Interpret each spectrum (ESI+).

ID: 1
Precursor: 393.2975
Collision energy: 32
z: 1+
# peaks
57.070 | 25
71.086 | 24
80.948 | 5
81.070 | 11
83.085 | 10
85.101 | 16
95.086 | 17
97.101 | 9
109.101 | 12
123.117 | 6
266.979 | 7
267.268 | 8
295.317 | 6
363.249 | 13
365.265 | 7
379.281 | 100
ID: Tentative composition C24H41O4+. RT = 16.6 min

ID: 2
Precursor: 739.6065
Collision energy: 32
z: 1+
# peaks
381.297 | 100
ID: Composition C42H84NaO8+; not identified further. A better scan would help confirm this. RT = 16.6 min.
Peak formulas, by exact mass: 381.297 = C21H42NaO4+

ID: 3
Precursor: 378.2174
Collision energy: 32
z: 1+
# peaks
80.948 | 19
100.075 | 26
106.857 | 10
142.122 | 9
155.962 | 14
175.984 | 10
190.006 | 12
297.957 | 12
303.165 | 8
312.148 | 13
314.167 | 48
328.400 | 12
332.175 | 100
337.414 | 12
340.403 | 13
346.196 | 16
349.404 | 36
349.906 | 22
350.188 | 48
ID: Precursor loses C2H6O to 332.175. Candidate ion formulas, none certain: C23H28N3O2+ 0.13. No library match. RT = 16.6 min

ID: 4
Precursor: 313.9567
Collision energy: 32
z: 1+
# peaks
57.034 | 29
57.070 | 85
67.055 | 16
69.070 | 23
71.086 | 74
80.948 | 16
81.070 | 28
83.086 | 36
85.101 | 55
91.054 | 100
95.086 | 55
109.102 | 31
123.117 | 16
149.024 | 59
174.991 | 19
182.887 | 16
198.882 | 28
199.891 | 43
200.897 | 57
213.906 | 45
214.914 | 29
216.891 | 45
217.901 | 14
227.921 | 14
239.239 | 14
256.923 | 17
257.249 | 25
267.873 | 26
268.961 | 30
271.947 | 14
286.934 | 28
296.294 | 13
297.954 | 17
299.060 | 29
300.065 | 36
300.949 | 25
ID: Fragments with one fitting formula: 109.102 C8H13+, 95.086 C7H11+, 91.054 C7H7+, 85.101 C6H13+, 83.086 C6H11+, 81.070 C6H9+, 71.086 C5H11+, 69.070 C5H9+, 67.055 C5H7+, 57.070 C4H9+, 57.034 C3H5O+. No formula scored well. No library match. The spectrum may be mixed. RT = 16.6 min

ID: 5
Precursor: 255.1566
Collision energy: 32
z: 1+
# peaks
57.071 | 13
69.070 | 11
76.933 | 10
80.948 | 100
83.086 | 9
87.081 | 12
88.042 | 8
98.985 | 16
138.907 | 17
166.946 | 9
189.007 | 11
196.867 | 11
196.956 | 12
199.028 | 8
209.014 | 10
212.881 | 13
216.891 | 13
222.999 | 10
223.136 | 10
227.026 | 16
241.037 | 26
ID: Fragments with one fitting formula: 87.081 C5H11O+, 83.086 C6H11+, 69.070 C5H9+, 57.071 C4H9+. No formula scored well. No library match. The spectrum may be mixed. RT = 16.6 min

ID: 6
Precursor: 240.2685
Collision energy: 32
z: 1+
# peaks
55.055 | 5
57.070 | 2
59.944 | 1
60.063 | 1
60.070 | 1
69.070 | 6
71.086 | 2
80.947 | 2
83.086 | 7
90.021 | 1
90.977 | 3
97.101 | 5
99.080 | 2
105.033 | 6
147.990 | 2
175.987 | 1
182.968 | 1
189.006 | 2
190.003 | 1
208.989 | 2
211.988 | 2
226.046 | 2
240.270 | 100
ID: Tentative composition C16H34N+. The call may need more than this one scan. The spectrum may be mixed. RT = 16.7 min

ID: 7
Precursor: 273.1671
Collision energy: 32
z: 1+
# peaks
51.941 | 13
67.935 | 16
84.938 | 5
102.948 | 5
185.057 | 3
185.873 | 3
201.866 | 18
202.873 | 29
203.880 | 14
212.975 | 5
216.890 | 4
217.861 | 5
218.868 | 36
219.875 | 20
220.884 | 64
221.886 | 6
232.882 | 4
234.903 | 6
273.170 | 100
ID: Likely inorganic or metal-containing ion. The spectrum may be mixed. RT = 16.7 min

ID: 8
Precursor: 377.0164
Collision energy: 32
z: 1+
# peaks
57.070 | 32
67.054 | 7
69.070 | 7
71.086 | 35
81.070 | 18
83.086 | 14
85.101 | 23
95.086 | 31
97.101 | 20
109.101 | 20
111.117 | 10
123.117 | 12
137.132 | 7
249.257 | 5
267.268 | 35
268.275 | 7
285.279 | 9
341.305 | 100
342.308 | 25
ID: Likely inorganic or metal-containing ion. A better scan would help confirm this. The spectrum may be mixed. RT = 16.7 min

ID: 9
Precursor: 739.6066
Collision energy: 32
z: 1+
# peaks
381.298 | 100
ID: Composition C42H84NaO8+; not identified further. A better scan would help confirm this. RT = 16.7 min.
Peak formulas, by exact mass: 381.298 = C21H42NaO4+

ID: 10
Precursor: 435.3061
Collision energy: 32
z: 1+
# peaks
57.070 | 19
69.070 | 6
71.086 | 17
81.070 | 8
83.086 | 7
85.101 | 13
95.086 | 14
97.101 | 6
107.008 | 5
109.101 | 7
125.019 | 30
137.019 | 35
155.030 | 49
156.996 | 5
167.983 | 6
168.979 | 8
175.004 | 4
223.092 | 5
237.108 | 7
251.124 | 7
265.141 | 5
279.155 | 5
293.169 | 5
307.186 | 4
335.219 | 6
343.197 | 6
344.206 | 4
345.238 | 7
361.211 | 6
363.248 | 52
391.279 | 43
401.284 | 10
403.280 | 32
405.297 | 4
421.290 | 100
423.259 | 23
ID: Precursor loses CH4O to 403.280. Fragments with one fitting formula: 109.101 C8H13+, 97.101 C7H13+, 95.086 C7H11+, 85.101 C6H13+, 83.086 C6H11+, 81.070 C6H9+, 71.086 C5H11+, 69.070 C5H9+, 57.070 C4H9+. No formula scored well. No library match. RT = 16.7 min

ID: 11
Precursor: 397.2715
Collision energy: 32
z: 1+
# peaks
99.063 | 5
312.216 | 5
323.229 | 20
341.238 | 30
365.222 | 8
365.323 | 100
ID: Composition C21H42KO4+; not identified further. This ion alone may not settle the call. Much of the strong signal is not assigned to this ion. RT = 16.7 min

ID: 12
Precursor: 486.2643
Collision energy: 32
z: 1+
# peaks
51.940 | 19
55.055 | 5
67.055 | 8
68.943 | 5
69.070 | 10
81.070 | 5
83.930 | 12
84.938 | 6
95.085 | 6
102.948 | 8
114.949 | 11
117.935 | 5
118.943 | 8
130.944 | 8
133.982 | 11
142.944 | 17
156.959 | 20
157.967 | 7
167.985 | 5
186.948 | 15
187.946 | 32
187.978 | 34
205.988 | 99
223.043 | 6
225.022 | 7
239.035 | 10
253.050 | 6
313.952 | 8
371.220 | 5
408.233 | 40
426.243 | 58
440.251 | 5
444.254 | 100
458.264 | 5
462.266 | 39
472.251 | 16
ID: Precursor loses C2H2O to 444.254, C2H4O2 to 426.243. Fragments with one fitting formula: 95.085 C7H11+, 81.070 C6H9+, 69.070 C5H9+, 67.055 C5H7+. No formula scored well. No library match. RT = 16.7 min

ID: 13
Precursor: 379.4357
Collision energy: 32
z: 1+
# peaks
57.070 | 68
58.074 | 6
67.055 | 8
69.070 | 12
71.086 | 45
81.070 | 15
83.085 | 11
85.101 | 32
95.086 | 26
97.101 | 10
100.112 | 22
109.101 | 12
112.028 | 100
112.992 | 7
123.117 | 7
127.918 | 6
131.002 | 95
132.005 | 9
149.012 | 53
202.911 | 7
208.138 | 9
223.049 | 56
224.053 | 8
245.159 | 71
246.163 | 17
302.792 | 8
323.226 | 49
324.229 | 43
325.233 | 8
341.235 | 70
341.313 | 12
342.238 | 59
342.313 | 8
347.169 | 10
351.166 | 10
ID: Fragments with one fitting formula: 123.117 C9H15+, 100.112 C6H14N+, 97.101 C7H13+, 95.086 C7H11+, 85.101 C6H13+, 83.085 C6H11+, 81.070 C6H9+, 71.086 C5H11+, 69.070 C5H9+, 67.055 C5H7+, 57.070 C4H9+. No formula scored well. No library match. The spectrum may be mixed. RT = 16.7 min

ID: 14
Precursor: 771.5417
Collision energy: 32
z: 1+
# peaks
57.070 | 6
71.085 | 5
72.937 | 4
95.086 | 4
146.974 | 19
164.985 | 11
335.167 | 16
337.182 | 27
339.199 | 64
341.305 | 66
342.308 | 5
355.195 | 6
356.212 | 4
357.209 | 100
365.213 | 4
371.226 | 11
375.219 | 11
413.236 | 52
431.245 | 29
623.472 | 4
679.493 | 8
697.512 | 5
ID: Fragments with one fitting formula: 71.085 C5H11+, 57.070 C4H9+. No formula scored well. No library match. RT = 16.7 min

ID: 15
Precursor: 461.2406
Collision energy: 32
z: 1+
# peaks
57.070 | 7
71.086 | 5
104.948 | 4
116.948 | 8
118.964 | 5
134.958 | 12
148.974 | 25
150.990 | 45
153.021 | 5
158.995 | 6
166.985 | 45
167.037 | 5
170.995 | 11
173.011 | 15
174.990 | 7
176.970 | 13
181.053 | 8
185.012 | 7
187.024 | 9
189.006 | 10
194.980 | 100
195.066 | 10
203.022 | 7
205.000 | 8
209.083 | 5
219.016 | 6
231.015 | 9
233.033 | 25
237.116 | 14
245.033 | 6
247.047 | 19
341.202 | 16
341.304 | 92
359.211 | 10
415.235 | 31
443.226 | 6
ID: Precursor loses CH2O2 to 415.235. Fragments with one fitting formula: 57.070 C4H9+. No formula scored well. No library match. RT = 16.7 min

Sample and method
Organism or sample type: Homo sapiens
Mass spectrometer: Thermo Q Exactive HF-X Orbitrap
Clinical group: normal semen quality
Birth outcome: Live birth
Material: seminal plasma
Run details: seminal quality: NSQ
Data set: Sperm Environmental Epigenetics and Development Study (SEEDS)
